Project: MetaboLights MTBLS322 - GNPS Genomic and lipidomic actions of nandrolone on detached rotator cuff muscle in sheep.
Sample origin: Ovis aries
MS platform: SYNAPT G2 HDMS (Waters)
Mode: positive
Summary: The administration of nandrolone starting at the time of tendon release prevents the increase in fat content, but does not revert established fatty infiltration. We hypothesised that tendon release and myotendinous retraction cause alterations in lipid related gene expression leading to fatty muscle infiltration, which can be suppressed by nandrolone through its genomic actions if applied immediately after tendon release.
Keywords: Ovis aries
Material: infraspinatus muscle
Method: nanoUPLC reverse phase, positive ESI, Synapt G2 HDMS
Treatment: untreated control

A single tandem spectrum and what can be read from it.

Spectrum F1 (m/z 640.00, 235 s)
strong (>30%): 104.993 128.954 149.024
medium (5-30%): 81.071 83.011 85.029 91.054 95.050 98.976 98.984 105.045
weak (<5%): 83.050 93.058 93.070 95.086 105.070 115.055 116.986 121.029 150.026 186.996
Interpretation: Reads as inorganic or metal-containing ion. A better scan would help confirm this. (p = 0.78)
